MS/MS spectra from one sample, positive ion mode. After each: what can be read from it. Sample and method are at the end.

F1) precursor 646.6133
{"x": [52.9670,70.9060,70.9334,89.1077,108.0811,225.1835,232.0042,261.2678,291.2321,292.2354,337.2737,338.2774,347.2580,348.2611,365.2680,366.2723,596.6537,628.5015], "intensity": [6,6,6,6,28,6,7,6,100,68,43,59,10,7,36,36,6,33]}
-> Reads as inorganic or metal-containing ion. This scan alone may not settle the call. Confidence 0.78. RT 14.5 min.

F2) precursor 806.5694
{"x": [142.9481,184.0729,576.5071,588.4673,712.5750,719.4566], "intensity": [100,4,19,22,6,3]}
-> Ion formula C46H81NO8P+; adduct and structure open. Some main peaks are unassigned, so the spectrum may be mixed. RT 14.6 min.

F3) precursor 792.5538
{"x": [164.0084,184.0733,578.5201,607.5558,651.5331,749.5005], "intensity": [19,27,5,5,100,13], "ann": ["C2H8NNaO4P+","","","","",""]}
-> Ion formula probably C43H80NNaO8P+. Confidence 0.82. RT 14.6 min.

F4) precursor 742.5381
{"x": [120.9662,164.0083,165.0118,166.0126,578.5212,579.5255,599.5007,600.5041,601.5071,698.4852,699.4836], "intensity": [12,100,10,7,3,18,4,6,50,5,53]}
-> Ion formula probably C41H77NO8P+. The call may need more than this one scan. RT 14.7 min.

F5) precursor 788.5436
{"x": [184.0733,185.0768,186.0776], "intensity": [100,23,9], "ann": ["C5H15NO4P+","",""]}
-> Likely the lipid PS 36:2 (C42H78NO10P, [M+H]+). Confidence 0.84. RT 14.7 min.

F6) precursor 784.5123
{"x": [86.0968,146.9817,184.0733,185.0769,207.9980,211.9016,211.9201,211.9289,211.9373,211.9452,211.9532,447.3450,465.3573,479.3726,547.4727,577.5179,599.4987,600.5049,601.5077,701.5728,724.4935,725.4991], "intensity": [13,23,100,5,54,70,10,9,5,4,3,5,4,34,11,5,5,4,30,3,6,41], "ann": ["C5H12N+","","C5H15NO4P+","","","","","","","","","","","C29H51O5+","C35H63O4+","C37H69O4+","","","C38H67NO4+•","","C40H71NO8P+ (loss of C2H4O2)","C40H72NO8P+•"]}
-> A weak lead: PS 36:4, C42H74NO10P, [M+H]+. Confidence 0.61. RT 14.8 min.

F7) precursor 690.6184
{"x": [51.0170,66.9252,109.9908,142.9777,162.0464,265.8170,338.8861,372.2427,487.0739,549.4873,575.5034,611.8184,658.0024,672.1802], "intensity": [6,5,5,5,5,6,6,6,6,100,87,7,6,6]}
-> Reads as inorganic or metal-containing ion. This scan alone may not settle the call. Confidence 0.78. RT 14.9 min.

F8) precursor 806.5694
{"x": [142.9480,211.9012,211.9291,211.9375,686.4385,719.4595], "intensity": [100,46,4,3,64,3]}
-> Ion formula probably C46H81NO8P+. Some main peaks are unassigned, so the spectrum may be mixed. RT 15.1 min.

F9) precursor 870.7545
{"x": [68.0001,82.0908,126.0218,129.9654,130.9554,198.1853,208.0604,219.9615,226.2164,280.2631,309.2789,422.7704,465.3986,493.4248,547.4721,575.5026,712.6884], "intensity": [5,5,4,4,5,38,4,5,100,48,5,5,6,49,79,39,19], "ann": ["","","","","","C12H24NO+","C10H10NO4+","","C14H28NO+","C18H34NO+","C20H37O2+","","","C31H57O4+","C35H63O4+","C37H67O4+","C52H88+•"]}
-> Ion formula probably C55H100NO6+. Confidence 0.89. RT 15.1 min.

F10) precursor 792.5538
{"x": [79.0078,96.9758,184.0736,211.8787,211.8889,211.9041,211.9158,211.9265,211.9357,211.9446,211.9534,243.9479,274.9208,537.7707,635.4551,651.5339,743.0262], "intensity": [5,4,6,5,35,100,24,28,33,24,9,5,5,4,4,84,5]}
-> Ion formula probably C45H79NO8P+. Some main peaks are unassigned, so the spectrum may be mixed. RT 15.3 min.

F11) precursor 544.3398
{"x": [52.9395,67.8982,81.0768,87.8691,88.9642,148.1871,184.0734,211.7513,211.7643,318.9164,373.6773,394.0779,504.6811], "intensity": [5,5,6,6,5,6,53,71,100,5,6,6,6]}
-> Ion formula probably C28H51NO7P+. This scan alone may not settle the call. Some main peaks are unassigned, so the spectrum may be mixed. RT 15.3 min.

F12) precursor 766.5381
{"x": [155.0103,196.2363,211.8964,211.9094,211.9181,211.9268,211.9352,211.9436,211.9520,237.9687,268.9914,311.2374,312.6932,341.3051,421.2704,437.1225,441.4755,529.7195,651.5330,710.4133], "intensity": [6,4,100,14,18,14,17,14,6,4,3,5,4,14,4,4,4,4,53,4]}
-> Ion formula probably C43H77NO8P+. Some main peaks are unassigned, so the spectrum may be mixed. RT 15.4 min.

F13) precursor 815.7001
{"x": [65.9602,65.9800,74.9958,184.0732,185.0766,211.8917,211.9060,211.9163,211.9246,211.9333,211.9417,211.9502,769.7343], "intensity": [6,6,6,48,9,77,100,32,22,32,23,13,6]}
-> Ion formula C47H96N2O6P+; adduct and structure open. Some main peaks are unassigned, so the spectrum may be mixed. RT 15.4 min.

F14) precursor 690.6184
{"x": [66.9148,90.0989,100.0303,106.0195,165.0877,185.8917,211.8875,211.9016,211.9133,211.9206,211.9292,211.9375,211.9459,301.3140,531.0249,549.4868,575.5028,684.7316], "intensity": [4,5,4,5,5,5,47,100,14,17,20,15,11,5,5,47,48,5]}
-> Reads as inorganic or metal-containing ion. Confidence 0.80. RT 15.4 min.

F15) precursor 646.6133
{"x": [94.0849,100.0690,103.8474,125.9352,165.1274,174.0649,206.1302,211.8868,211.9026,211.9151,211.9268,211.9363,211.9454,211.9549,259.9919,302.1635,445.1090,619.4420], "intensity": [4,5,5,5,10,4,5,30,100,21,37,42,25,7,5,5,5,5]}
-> Reads as inorganic or metal-containing ion. Confidence 0.80. RT 15.7 min.

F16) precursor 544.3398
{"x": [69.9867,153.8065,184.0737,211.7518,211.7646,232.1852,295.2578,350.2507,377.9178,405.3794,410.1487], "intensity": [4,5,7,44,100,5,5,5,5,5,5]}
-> Ion formula probably C28H51NO7P+. This scan alone may not settle the call. Some main peaks are unassigned, so the spectrum may be mixed. RT 15.8 min.

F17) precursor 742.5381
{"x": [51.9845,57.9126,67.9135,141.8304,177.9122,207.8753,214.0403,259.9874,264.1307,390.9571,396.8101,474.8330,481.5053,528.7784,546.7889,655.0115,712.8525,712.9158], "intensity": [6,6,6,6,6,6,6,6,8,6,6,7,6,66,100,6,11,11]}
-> Ion formula probably C41H77NO8P+. The call may need more than this one scan. Some main peaks are unassigned, so the spectrum may be mixed. RT 16.2 min.

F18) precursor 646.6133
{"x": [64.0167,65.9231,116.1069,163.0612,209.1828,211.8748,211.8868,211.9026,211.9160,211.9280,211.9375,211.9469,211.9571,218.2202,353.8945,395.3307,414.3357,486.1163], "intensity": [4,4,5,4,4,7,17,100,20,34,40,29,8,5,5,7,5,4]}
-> Reads as inorganic or metal-containing ion. Confidence 0.80. RT 16.4 min.

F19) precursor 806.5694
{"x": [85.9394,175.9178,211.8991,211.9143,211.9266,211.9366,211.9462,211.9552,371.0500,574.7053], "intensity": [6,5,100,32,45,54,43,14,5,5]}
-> Ion formula probably C46H81NO8P+. Some main peaks are unassigned, so the spectrum may be mixed. RT 16.5 min.

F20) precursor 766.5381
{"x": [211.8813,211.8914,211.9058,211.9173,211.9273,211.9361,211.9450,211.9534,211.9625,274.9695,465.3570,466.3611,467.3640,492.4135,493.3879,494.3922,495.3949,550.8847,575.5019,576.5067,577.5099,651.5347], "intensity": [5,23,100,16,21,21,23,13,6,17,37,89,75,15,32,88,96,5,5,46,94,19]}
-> Ion formula probably C43H77NO8P+. RT 17.4 min.

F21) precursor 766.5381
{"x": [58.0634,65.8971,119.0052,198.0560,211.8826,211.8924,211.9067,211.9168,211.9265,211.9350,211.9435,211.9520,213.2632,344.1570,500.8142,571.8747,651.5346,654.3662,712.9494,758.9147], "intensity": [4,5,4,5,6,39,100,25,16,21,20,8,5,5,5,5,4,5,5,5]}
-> Ion formula probably C43H77NO8P+. This scan alone may not settle the call. Some main peaks are unassigned, so the spectrum may be mixed. RT 17.8 min.

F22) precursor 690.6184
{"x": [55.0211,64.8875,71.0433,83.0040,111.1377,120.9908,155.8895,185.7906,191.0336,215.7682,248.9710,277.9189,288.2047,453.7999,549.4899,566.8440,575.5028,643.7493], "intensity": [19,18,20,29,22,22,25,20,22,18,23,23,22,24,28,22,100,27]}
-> Reads as inorganic or metal-containing ion. This scan alone may not settle the call. Confidence 0.78. RT 17.8 min.

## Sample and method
Species: Saccharomyces cerevisiae
Instrument: Q Exactive
Method: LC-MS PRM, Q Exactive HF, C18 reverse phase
Material: yeast lipid extract spiked with target lipid standards
Title: MetaboLights MTBLS1376 - GNPS LipidCreator workbench to probe the lipidomic landscape - Targeted lipidomics analysis of S. cerevisiae to determine true and false identification
Accession: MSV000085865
